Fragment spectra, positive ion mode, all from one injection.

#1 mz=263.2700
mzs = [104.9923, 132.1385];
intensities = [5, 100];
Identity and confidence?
Ion formula probably C14H35N2O2+. (p = 0.74). Observed at 1503 s.
Assigned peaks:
132.1385 = C7H18NO+

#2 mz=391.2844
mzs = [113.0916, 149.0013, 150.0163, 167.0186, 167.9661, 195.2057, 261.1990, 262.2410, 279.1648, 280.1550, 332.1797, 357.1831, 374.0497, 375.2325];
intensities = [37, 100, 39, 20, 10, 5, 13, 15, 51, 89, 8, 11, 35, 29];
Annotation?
The ion is C24H39O4+. This scan alone may not settle the call. Much of the strong signal is not assigned to this ion. Observed at 1504 s.

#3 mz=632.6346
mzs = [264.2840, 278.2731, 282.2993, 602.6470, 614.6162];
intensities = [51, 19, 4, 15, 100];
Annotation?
The ion is C42H82NO2+. This scan alone may not settle the call. Observed at 1509 s.

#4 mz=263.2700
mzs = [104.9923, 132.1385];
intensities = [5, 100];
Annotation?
Ion formula probably C14H35N2O2+. (p = 0.74). Observed at 1513 s.
Assigned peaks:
132.1385 = C7H18NO+

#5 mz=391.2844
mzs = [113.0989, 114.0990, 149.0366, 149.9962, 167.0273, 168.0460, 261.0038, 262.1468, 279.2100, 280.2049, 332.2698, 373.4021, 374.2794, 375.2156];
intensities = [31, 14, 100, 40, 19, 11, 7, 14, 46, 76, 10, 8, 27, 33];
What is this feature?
Ion formula probably C24H39O4+. Observed at 1515 s.

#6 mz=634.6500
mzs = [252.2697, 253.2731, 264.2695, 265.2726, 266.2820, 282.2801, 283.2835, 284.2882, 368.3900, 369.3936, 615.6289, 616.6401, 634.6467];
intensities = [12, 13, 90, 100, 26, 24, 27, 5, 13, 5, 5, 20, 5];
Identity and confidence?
Ion formula probably C42H84NO2+. Observed at 1516 s.

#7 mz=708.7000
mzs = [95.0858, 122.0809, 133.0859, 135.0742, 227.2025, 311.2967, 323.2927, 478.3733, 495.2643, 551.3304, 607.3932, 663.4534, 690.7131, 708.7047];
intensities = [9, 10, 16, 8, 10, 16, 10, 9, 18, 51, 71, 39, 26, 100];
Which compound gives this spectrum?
By mass alone: 133.0859 C6H13O3+, 122.0809 C4H12NO3+, 95.0858 C7H11+. Observed at 1527 s.

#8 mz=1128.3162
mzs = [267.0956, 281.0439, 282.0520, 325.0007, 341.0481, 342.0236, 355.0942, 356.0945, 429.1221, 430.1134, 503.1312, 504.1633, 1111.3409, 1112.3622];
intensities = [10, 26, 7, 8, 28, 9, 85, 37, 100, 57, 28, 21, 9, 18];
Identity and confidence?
Likely siloxane background ion. This scan alone may not settle the call. (p = 0.93). Observed at 1529 s.

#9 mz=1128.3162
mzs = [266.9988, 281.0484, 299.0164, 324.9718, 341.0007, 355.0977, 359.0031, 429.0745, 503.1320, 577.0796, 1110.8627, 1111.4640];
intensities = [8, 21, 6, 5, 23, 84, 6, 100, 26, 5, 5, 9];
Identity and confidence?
Likely siloxane background ion. This scan alone may not settle the call. (p = 0.93). Observed at 1530 s.

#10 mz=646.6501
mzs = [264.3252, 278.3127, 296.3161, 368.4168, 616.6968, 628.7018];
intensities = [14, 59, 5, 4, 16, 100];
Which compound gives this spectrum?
The ion is C43H84NO2+. This scan alone may not settle the call. Much of the strong signal is not assigned to this ion. Observed at 1532 s.

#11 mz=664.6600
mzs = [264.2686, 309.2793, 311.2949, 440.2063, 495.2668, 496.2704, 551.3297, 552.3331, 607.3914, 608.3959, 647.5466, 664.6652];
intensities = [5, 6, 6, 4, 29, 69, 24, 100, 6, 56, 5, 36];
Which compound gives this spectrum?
Ion formula probably C43H86NO3+. Much of the strong signal is not assigned to this ion. Observed at 1540 s.

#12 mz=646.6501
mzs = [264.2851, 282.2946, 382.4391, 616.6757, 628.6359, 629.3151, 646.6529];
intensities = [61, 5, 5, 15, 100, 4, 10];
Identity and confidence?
The ion is C43H84NO2+. This scan alone may not settle the call. Observed at 1545 s.

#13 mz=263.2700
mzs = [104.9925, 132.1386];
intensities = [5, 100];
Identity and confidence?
Ion formula probably C14H35N2O2+. (p = 0.74). Observed at 1546 s.
Assigned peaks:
132.1386 = C7H18NO+

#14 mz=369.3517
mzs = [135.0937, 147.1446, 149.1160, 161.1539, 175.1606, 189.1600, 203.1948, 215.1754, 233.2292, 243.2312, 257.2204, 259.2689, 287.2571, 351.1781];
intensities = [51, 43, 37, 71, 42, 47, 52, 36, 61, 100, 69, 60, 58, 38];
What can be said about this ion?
Ion formula probably C27H45+. This scan alone may not settle the call. Much of the strong signal is not assigned to this ion. Observed at 1548 s.

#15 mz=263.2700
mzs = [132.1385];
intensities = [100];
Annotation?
Ion formula probably C14H35N2O2+. (p = 0.74). Observed at 1555 s.
Assigned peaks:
132.1385 = C7H18NO+

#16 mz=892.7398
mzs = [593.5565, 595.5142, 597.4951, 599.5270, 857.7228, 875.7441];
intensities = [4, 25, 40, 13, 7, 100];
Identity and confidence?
Ion formula probably C57H98NO6+. Observed at 1564 s.

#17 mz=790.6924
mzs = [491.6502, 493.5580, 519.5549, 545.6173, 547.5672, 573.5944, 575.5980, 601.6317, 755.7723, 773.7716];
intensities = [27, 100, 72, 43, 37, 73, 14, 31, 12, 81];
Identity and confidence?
The ion is C49H92NO6+. This scan alone may not settle the call. Observed at 1565 s.

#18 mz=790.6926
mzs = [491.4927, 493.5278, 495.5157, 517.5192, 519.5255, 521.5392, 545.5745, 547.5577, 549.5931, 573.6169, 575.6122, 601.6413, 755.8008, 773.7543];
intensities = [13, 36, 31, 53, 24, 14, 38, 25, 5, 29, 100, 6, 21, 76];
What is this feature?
Ion formula probably C49H92NO6+. This scan alone may not settle the call. Observed at 1574 s.

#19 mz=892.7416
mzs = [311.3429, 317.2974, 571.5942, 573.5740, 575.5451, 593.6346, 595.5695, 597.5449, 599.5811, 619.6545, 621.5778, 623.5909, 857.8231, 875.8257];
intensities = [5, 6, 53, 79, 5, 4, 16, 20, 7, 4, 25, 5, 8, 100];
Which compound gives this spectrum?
Ion formula probably C57H98NO6+. This scan alone may not settle the call. Observed at 1574 s.

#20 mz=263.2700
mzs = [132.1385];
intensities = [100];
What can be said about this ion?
Ion formula probably C14H35N2O2+. (p = 0.74). Observed at 1575 s.
Assigned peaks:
132.1385 = C7H18NO+

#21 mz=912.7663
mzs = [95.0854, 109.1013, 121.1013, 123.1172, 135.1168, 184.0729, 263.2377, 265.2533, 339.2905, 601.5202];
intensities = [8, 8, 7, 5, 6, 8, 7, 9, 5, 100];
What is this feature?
Ion formula probably C57H102NO7+. Observed at 1581 s.
Assigned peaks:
601.5202 = C39H69O4+
339.2905 = C21H39O3+
265.2533 = C18H33O+
263.2377 = C18H31O+
135.1168 = C10H15+
123.1172 = C9H15+
121.1013 = C9H13+
109.1013 = C8H13+
95.0854 = C7H11+

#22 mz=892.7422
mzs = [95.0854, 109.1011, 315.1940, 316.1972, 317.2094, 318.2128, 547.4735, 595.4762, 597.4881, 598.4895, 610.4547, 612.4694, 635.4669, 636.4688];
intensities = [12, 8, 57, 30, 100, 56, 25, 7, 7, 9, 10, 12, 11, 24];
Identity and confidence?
Ion formula probably C57H98NO6+. This scan alone may not settle the call. Observed at 1584 s.

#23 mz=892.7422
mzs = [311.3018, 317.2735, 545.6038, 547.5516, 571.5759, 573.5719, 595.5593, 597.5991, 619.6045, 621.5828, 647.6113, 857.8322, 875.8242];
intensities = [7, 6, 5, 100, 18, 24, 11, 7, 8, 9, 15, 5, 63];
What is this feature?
The ion is C57H98NO6+. This scan alone may not settle the call. Observed at 1584 s.

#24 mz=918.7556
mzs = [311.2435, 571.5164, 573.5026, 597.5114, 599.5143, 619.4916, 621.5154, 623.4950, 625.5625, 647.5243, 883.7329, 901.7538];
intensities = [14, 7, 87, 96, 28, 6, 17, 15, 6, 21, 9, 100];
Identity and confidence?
Ion formula probably C59H100NO6+. (p = 0.72). Observed at 1587 s.
Assigned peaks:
901.7538 = C59H99NO5+•
647.5243 = C40H71O6+
619.4916 = C38H67O6+
597.5114 = C36H69O6+
573.5026 = C41H65O+

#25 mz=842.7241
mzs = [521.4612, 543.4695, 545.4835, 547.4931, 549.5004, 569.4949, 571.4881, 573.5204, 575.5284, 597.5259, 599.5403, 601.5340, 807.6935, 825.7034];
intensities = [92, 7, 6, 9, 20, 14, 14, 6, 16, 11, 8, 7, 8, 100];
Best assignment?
Ion formula probably C53H96NO6+. Observed at 1592 s.

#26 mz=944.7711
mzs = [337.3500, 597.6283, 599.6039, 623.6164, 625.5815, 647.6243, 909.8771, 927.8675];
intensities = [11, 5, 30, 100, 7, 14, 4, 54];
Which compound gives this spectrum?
Ion formula probably C61H102NO6+. This scan alone may not settle the call. Observed at 1593 s.

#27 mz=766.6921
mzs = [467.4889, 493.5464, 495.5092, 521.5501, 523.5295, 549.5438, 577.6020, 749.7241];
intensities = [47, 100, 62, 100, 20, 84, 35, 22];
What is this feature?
The ion is C47H92NO6+. This scan alone may not settle the call. Observed at 1595 s.

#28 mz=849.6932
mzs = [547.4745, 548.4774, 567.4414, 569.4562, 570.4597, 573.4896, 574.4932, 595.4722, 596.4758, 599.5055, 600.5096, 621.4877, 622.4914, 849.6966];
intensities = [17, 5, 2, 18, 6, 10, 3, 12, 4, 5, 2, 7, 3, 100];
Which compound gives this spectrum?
Ion formula probably C53H94NaO6+. Observed at 1604 s.
Assigned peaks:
849.6966 = C53H94NaO6+ precursor
621.4877 = C39H66NaO4+
599.5055 = C39H67O4+
573.4896 = C37H65O4+
547.4745 = C35H63O4+

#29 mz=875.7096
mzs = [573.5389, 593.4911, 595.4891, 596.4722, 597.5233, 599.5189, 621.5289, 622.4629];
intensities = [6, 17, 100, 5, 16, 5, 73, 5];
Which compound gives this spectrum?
Ion formula probably C55H96NaO6+. This scan alone may not settle the call. Observed at 1609 s.

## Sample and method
Species: Homo sapiens
Acquired on: LTQ Velos ETD
Study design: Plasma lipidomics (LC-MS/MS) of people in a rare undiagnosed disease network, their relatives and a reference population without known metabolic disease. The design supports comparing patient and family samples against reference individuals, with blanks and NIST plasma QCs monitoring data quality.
Material: blood plasma
Clinical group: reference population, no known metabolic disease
Method: LC-MS/MS lipidomics positive mode
Dataset: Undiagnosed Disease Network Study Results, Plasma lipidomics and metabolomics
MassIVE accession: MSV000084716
